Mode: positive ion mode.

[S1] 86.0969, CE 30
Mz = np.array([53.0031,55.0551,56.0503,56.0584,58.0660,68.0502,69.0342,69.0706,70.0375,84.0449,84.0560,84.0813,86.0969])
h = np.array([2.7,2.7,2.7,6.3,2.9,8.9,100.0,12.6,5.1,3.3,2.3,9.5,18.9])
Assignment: Tentative composition C5H12N+. A better scan would help confirm this. Much of the strong signal is not assigned to this ion. tR 9.6 min.

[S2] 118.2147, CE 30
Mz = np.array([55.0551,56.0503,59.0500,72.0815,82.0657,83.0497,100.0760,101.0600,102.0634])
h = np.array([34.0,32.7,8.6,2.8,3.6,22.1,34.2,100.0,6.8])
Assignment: No annotation. The spectrum may be mixed. tR 9.6 min.

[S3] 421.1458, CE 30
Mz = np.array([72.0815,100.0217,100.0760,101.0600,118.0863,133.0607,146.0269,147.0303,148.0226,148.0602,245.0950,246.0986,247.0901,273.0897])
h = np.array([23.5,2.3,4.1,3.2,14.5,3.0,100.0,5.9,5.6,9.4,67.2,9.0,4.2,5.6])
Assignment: Likely formula C16H25N3O8S ([M+H]+, ion C16H26N3O8S+). Likely class: Carboxylic acids and derivatives. The selected precursor is its M+1 isotope peak. tR 9.6 min.

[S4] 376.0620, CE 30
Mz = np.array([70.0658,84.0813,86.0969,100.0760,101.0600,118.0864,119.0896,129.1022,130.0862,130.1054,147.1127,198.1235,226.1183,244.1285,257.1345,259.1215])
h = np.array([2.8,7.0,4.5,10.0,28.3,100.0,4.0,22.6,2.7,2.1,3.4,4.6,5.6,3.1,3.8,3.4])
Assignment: Low-mass fragments fit 118.0864 C5H12NO2+, 100.0760 C5H10NO+, 84.0813 C5H10N+. Ranked ion formulas (unconfirmed): C13H18N3O6S2+, score 0.17. tR 9.6 min.

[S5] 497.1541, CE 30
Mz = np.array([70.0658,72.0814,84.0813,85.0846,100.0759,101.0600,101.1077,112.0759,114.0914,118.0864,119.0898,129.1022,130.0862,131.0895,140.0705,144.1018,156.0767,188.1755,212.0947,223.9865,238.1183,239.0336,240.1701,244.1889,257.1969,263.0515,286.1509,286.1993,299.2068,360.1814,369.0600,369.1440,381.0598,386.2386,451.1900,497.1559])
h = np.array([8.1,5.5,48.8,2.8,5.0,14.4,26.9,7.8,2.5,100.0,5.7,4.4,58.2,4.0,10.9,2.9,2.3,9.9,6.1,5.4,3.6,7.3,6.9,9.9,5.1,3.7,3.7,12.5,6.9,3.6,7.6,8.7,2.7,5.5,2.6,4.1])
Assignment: Low-mass fragments fit 118.0864 C5H12NO2+, 101.1077 C5H13N2+, 84.0813 C5H10N+, 72.0814 C4H10N+, 70.0658 C4H8N+. Often a marker: 84.0813 (lysine or pipecolate immonium); isomers are possible. tR 9.6 min.

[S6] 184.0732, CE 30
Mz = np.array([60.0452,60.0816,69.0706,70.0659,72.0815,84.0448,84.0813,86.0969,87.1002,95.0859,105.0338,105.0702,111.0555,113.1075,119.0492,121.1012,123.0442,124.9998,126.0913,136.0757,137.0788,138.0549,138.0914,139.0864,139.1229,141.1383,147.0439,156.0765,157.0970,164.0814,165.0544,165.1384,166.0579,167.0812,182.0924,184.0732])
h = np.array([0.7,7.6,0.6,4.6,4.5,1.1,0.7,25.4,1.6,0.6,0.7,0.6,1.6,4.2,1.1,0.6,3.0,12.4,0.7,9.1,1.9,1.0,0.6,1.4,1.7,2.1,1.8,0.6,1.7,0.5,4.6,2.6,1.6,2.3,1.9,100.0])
ann = ["","C3H10N+ protonated trimethylamine","","C4H8N+","C4H10N+","C4H6NO+","","C5H12N+ (H3PO4 lost)","","","","","","","","","","C2H6O4P+ (C3H9N lost)","","","","","","","","","","","","","","","","","","precursor"]
Assignment: [M]+ of C5H15NO4P, probably Phosphocholine, C[N+](C)(C)CCOP(=O)([O-])O. Likely class: Organonitrogen compounds. tR 9.6 min.
Chance of each structure for C5H14NO4P [M]+: Phosphocholine, C[N+](C)(C)CCOP(=O)([O-])O: 0.90; something else: 0.10

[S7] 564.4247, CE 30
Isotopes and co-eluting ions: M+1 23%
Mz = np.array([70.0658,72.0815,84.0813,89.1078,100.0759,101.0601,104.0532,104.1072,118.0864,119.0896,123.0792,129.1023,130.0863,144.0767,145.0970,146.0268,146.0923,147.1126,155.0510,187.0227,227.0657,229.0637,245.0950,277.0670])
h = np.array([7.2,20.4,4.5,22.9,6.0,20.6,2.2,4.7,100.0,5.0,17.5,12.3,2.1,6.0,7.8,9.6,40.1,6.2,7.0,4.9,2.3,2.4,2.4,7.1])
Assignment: Low-mass fragments fit 147.1126 C6H15N2O2+, 146.0923 C5H12N3O2+, 145.0970 C6H13N2O2+, 144.0767 C5H10N3O2+, 118.0864 C5H12NO2+, 101.0601 C5H9O2+, 89.1078 C4H13N2+, 72.0815 C4H10N+, 70.0658 C4H8N+. tR 9.6 min.

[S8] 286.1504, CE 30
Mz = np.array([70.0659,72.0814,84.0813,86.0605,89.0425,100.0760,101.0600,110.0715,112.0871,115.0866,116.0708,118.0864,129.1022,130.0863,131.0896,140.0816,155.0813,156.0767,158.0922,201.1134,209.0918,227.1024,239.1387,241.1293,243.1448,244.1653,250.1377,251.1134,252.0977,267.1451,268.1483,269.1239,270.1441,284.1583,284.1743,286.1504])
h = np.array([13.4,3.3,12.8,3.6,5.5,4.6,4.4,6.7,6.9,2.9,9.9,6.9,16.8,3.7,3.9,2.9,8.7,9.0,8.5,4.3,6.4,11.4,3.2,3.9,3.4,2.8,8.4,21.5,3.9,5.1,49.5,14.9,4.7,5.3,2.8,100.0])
ann = ["C4H8N+","C4H10N+","C5H10N+","C4H8NO+","","C5H10NO+","C5H9O2+","C5H8N3+","C5H10N3+","C5H11N2O+","C5H10NO2+","C5H12NO2+","C6H13N2O+","C6H12NO2+","","C6H10N3O+","C7H11N2O2+","C6H10N3O2+","C6H12N3O2+","","C10H13N2O3+ (CH7N3O lost)","C10H15N2O4+ (CH5N3 lost)","","C10H17N4O3+ (CH3NO lost)","C10H19N4O3+ (HNCO lost)","","","C11H15N4O3+ (H2O + NH3 lost)","","","","C11H17N4O4+ (NH3 lost)","","","","precursor"]
Assignment: Tentative composition C11H20N5O4+. tR 9.6 min.

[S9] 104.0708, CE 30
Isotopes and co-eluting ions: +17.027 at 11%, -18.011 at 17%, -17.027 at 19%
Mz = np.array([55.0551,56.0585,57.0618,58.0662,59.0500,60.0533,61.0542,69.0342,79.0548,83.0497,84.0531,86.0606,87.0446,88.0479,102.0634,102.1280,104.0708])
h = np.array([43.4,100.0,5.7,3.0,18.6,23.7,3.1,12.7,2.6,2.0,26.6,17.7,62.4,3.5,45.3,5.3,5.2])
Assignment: Ion formula C4H10NO2+; adduct and structure open. Much of the strong signal is not assigned to this ion. tR 9.6 min.

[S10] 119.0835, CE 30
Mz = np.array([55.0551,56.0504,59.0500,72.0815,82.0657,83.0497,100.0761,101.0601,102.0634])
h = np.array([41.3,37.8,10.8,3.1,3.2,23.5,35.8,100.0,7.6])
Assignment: Low-mass fragments fit 59.0500 C3H7O+, 56.0504 C3H6N+, 55.0551 C4H7+. The spectrum may be mixed. tR 9.7 min.

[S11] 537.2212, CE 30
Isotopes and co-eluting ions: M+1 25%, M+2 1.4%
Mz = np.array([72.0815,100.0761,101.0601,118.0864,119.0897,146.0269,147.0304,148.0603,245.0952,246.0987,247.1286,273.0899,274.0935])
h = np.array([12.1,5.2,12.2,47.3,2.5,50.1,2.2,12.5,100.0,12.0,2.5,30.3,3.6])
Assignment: Low-mass fragments fit 118.0864 C5H12NO2+, 101.0601 C5H9O2+, 100.0761 C5H10NO+, 72.0815 C4H10N+. tR 9.7 min.

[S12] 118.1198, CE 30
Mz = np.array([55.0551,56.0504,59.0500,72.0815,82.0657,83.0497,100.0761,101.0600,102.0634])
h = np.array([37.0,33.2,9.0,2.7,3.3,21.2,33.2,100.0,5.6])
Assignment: Unassigned. The spectrum may be mixed. tR 9.7 min.

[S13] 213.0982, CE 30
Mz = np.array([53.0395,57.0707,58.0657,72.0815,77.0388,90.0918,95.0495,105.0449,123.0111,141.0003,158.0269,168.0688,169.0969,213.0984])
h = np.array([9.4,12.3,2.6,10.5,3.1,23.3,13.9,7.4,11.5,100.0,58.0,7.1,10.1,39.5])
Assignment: Tentative composition C7H18NO4S+. The selected precursor is its M+1 isotope peak. tR 9.6 min.

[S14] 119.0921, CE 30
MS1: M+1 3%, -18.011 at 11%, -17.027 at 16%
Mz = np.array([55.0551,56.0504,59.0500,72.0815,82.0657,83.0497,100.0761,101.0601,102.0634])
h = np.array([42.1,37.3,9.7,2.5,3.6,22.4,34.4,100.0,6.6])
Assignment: Unassigned. tR 9.7 min.

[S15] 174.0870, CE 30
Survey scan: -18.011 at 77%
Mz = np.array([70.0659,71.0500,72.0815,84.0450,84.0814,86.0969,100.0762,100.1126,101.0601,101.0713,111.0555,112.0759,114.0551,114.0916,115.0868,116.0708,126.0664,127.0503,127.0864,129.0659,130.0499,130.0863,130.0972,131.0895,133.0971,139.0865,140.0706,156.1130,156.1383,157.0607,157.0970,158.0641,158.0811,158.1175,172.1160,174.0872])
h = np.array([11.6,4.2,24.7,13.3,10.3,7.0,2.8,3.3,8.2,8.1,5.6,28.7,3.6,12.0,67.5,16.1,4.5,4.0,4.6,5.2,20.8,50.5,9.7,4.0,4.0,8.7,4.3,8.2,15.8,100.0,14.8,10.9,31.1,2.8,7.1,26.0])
ann = ["C4H8N+","C4H7O+","C4H10N+","C4H6NO+ (C2H6N2O2 lost)","C5H10N+ (CH2N2O3 lost)","C5H12N+ (CN2O3 lost)","","","C5H9O2+ (CH3N3O lost)","C4H9N2O+ (C2H3NO2 lost)","C5H7N2O+ (CH5NO2 lost)","","","","C5H11N2O+ (CHNO2 lost)","C5H10NO2+ (CH2N2O lost)","C5H8N3O+ (CH4O2 lost)","C5H7N2O2+ (CH5NO lost)","","C5H9N2O2+ (CH3NO lost)","C5H8NO3+ (CH4N2 lost)","","C5H12N3O+ (CO2 lost)","","","","","","","C6H9N2O3+ (NH3 lost)","","","","","","precursor"]
Assignment: Tentative composition C6H12N3O3+. tR 9.6 min.

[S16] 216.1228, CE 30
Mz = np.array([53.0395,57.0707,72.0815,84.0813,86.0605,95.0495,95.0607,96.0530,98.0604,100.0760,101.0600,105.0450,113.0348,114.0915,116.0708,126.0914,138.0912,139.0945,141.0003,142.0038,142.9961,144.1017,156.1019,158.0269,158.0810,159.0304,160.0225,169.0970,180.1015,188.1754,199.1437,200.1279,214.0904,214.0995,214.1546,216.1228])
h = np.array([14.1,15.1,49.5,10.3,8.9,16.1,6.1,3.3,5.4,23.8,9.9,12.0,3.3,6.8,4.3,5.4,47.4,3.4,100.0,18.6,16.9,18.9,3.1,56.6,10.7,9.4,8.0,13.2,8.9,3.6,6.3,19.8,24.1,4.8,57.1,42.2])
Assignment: Tentative composition C10H18NO4+. tR 9.6 min.

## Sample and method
Species: Mus musculus gut microbiota
MS platform: Thermo Q Exactive Orbitrap
Study design: Fecal microbiota from mice were cultured anaerobically with 13C-labelled inulin or 13C-cellulose to trace fiber-derived metabolites. The design pairs each mouse sample across the two fibers, and the culture medium was analysed by stable isotope-resolved metabolomics.
This injection: dose: 4 g/L; time: 24 h; treatment: 13C-cellulose; method: HILIC positive mode; material: culture medium of fecal microbiota
Title: Analysis of metabolites in gut microbioal culture media and microbial cells
Accession: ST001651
